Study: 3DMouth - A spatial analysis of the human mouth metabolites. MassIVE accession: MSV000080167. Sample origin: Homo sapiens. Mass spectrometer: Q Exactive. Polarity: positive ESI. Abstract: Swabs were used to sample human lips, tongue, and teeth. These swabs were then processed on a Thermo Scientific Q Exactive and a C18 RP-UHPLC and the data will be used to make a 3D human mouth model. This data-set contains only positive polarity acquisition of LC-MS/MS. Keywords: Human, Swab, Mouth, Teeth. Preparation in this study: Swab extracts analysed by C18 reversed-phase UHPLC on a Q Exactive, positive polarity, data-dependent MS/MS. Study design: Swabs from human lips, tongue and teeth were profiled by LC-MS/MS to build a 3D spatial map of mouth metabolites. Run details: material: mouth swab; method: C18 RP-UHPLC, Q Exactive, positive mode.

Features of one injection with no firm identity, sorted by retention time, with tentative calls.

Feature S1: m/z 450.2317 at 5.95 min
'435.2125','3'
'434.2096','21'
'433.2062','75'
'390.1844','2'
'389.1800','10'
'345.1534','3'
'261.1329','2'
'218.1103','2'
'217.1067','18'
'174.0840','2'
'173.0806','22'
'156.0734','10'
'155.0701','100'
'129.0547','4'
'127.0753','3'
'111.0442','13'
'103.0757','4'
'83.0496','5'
Losses from the precursor: NH3 to 433.2062. Likely 1,4,7,14,17,20-hexaoxacyclohexacosane-8,13,21,26-tetrone, O=C1CCCCC(=O)OCCOCCOC(=O)CCCCC(=O)OCCOCCO1 (C20H32O10, [M+NH4]+). Confidence 0.74.
Candidates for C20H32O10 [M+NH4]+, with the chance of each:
  1,4,7,14,17,20-hexaoxacyclohexacosane-8,13,21,26-tetrone, O=C1CCCCC(=O)OCCOCCOC(=O)CCCCC(=O)OCCOCCO1: 74%
  something else: 26%

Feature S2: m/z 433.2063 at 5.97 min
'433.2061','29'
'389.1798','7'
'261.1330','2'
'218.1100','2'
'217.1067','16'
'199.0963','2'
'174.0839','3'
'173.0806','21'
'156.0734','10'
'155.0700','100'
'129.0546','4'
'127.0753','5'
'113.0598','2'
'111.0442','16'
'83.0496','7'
[M+H]+ of C20H32O10; best candidate, uncertain: 1,4,7,14,17,20-hexaoxacyclohexacosane-8,13,21,26-tetrone, O=C1CCCCC(=O)OCCOCCOC(=O)CCCCC(=O)OCCOCCO1. Confidence 0.67.
Candidates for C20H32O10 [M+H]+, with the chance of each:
  1,4,7,14,17,20-hexaoxacyclohexacosane-8,13,21,26-tetrone, O=C1CCCCC(=O)OCCOCCOC(=O)CCCCC(=O)OCCOCCO1: 67%
  something else: 33%

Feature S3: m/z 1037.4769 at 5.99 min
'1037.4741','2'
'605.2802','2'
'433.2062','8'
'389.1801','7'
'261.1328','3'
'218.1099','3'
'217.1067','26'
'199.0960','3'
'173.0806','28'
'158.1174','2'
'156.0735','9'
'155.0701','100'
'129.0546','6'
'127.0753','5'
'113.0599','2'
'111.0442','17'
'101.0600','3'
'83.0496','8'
Ion formula probably C48H77O24+. Confidence 0.85.

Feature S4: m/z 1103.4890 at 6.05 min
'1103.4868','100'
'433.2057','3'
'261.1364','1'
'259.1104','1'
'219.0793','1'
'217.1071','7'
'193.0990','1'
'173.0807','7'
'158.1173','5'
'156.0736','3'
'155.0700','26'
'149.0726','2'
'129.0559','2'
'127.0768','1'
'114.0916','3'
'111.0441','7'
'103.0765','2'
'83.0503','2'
Low-mass fragments fit 129.0559 C6H9O3+, 103.0765 C5H11O2+, 83.0503 C5H7O+. Formula: undetermined. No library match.

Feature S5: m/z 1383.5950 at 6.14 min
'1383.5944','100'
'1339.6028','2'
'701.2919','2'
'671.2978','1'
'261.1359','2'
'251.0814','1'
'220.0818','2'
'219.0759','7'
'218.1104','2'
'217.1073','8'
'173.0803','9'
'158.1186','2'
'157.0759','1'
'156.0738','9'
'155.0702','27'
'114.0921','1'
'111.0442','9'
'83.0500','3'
Low-mass fragments fit 158.1186 C8H16NO2+, 83.0500 C5H7O+. Formula: undetermined. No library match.

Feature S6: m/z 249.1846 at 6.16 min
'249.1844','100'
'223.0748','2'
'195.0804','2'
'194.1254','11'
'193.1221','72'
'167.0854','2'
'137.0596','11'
Losses from the precursor: C4H8 to 193.1221. Likely 3',5'-Bis(tert-butyl)-4'-hydroxyacetophenone, CC(=O)c1cc(C(C)(C)C)c(O)c(C(C)(C)C)c1 (C16H24O2, [M+H]+). Confidence 0.86.
Candidates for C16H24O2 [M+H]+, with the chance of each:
  3',5'-Bis(tert-butyl)-4'-hydroxyacetophenone, CC(=O)c1cc(C(C)(C)C)c(O)c(C(C)(C)C)c1: 86%
  1-(3,5-dibutyl-4-hydroxyphenyl)ethanone, CCCCc1cc(C(C)=O)cc(CCCC)c1O: 4%
  something else: 10%

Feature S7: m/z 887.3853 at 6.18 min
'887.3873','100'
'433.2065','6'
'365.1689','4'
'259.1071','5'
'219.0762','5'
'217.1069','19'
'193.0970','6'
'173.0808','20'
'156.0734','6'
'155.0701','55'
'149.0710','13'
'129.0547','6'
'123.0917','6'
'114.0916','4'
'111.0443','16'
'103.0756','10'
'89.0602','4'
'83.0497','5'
Low-mass fragments fit 123.0917 C7H11N2+, 89.0602 C4H9O2+, 83.0497 C5H7O+. Formula: undetermined. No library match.

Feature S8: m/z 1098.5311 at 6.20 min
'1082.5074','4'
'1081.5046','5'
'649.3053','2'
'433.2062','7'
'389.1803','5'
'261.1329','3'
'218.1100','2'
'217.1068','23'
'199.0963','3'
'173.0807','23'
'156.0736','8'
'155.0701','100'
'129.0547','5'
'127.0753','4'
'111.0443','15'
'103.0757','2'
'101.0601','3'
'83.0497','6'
Likely formula C50H80O25 ([M+NH4]+, ion C50H84NO25+). Confidence 0.75.

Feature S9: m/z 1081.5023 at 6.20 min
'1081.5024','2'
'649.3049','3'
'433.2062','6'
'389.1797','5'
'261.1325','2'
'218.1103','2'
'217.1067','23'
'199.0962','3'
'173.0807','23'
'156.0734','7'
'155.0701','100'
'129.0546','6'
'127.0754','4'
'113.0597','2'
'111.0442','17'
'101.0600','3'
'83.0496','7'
Ion formula probably C50H81O25+. Confidence 0.56.

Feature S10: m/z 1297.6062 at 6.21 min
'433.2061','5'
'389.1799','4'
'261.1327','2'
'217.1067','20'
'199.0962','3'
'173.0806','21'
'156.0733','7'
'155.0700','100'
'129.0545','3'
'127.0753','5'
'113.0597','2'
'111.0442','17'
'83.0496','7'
Likely formula C30H48O15 ([2M+H]+, ion C60H97O30+). Likely class: Carboxylic acids and derivatives. Another ion of the same compound would help confirm this. Confidence 0.89.

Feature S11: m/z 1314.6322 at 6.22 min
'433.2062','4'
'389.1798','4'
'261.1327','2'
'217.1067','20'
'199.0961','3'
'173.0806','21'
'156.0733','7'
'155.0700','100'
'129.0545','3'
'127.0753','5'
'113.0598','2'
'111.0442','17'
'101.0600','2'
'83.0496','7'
Likely formula C30H48O15 ([2M+NH4]+, ion C60H100NO30+). Likely class: Carboxylic acids and derivatives. Another ion of the same compound would help confirm this. Confidence 0.89.

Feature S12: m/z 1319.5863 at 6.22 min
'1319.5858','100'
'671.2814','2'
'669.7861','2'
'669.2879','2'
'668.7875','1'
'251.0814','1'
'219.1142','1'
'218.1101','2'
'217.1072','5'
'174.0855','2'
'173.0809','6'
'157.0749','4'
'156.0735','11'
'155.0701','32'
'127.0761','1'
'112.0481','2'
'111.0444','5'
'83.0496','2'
Likely formula C30H48O15 ([2M+Na]+, ion C60H96NaO30+). Likely class: Carboxylic acids and derivatives. Another ion of the same compound would help confirm this. Confidence 0.84.

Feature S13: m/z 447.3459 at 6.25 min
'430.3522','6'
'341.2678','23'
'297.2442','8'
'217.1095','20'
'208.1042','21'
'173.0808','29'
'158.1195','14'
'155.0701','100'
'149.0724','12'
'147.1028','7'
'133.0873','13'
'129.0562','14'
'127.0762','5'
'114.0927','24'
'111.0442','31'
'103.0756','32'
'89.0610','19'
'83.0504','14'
Ion formula probably C28H47O4+. This scan alone may not settle the call. Confidence 0.75.

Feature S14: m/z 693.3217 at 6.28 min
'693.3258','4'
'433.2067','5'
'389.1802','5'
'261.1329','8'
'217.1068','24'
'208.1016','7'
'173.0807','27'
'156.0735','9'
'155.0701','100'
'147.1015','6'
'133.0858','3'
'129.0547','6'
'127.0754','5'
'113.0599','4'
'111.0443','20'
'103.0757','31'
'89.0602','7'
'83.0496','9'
Low-mass fragments fit 89.0602 C4H9O2+, 83.0496 C5H7O+. Formula: undetermined. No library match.

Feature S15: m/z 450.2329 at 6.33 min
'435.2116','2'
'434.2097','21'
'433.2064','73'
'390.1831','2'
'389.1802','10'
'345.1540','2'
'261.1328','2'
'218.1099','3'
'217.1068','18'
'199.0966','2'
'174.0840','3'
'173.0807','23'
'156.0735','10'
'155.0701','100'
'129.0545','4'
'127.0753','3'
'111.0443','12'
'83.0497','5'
Losses from the precursor: NH3 to 433.2064. Likely 1,4,7,14,17,20-hexaoxacyclohexacosane-8,13,21,26-tetrone, O=C1CCCCC(=O)OCCOCCOC(=O)CCCCC(=O)OCCOCCO1 (C20H32O10, [M+NH4]+). Likely class: Carboxylic acids and derivatives. Confidence 0.74.
Candidates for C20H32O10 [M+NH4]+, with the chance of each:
  1,4,7,14,17,20-hexaoxacyclohexacosane-8,13,21,26-tetrone, O=C1CCCCC(=O)OCCOCCOC(=O)CCCCC(=O)OCCOCCO1: 74%
  something else: 26%

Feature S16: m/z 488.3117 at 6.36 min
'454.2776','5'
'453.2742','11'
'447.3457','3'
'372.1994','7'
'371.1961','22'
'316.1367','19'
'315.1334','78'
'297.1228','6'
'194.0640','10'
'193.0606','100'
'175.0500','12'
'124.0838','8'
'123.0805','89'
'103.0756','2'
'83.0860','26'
Losses from the precursor: H2O + NH3 to 453.2742. Likely formula C27H38N2O5 ([M+NH4]+, ion C27H42N3O5+). Confidence 0.89.

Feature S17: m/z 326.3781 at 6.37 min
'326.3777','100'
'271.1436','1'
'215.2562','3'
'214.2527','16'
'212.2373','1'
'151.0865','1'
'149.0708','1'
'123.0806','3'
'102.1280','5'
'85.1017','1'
Ion formula probably C22H48N+. Confidence 0.77.

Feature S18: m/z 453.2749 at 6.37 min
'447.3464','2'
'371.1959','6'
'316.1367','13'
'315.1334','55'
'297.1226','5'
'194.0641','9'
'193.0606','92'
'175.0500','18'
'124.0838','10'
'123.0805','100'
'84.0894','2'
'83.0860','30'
Ion formula probably C27H37N2O4+. Confidence 0.52.

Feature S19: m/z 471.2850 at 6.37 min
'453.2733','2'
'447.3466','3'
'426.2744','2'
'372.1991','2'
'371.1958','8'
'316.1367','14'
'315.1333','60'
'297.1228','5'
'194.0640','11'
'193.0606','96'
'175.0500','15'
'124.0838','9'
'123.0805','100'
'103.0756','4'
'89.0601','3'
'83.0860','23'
Ion formula probably C27H39N2O5+. Confidence 0.52.

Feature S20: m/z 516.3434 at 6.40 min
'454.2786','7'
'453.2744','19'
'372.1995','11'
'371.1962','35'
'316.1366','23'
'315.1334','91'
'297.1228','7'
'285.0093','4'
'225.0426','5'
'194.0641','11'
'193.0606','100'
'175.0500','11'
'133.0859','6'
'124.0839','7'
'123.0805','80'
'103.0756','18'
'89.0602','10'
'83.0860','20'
Low-mass fragments fit 89.0602 C4H9O2+, 83.0860 C6H11+. Formula: undetermined. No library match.

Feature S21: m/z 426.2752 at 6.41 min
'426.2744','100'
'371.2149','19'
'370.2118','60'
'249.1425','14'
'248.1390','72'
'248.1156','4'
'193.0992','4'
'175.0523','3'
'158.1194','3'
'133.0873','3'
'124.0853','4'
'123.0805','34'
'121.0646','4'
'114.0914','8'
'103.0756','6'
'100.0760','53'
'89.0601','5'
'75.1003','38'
Losses from the precursor: C4H8 to 370.2118. Ion formula probably C25H36N3O3+. This scan alone may not settle the call.

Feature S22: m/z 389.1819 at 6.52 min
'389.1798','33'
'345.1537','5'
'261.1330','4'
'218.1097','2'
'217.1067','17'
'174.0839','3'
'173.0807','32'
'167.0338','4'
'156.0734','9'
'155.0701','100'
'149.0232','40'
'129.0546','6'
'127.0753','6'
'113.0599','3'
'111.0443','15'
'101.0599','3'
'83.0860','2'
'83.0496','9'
[M+H]+ of C18H28O9; best candidate, uncertain: 1,4,7,14,17-pentaoxacyclotricosane-8,13,18,23-tetrone, O=C1CCCCC(=O)OCCOC(=O)CCCCC(=O)OCCOCCO1. Confidence 0.65.
Candidates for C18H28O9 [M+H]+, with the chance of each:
  1,4,7,14,17-pentaoxacyclotricosane-8,13,18,23-tetrone, O=C1CCCCC(=O)OCCOC(=O)CCCCC(=O)OCCOCCO1: 65%
  something else: 35%

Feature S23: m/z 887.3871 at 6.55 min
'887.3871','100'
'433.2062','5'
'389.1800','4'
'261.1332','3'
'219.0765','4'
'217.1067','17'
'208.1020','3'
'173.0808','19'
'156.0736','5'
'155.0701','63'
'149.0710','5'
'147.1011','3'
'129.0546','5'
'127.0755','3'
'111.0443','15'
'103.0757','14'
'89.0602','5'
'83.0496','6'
Likely formula C40H64O20 ([M+Na]+, ion C40H64NaO20+). Another ion of the same compound would help confirm this. Confidence 0.73.

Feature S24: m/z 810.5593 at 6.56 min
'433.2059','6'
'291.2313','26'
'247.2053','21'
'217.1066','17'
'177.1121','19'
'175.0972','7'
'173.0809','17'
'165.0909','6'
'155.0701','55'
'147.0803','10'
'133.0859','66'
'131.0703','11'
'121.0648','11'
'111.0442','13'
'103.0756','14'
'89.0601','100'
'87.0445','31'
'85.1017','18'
[M+NH4]+ of C41H76O14; a weak lead is CCCCCCCCCc1ccc(OCCOCCOCCOCCOCCOCCOCCOCCOCCOCCOCCOCCOCCO)cc1 or something close to it. Confidence 0.51.
Candidates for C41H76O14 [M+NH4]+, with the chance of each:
  CCCCCCCCCc1ccc(OCCOCCOCCOCCOCCOCCOCCOCCOCCOCCOCCOCCOCCO)cc1: 10%
  CCCCCCC(C)(C)c1ccc(OCCOCCOCCOCCOCCOCCOCCOCCOCCOCCOCCOCCOCCO)cc1: 3%
  something else: 87%

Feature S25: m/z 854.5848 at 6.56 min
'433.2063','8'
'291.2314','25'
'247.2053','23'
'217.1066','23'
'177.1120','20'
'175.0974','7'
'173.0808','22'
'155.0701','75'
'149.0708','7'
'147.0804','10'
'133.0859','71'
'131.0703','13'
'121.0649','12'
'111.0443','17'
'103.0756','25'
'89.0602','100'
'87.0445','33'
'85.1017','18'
[M+NH4]+ of C43H80O15; a weak lead is CCCCCCCCCc1ccc(OCCOCCOCCOCCOCCOCCOCCOCCOCCOCCOCCOCCOCCOCCO)cc1 or something close to it. Confidence 0.51.
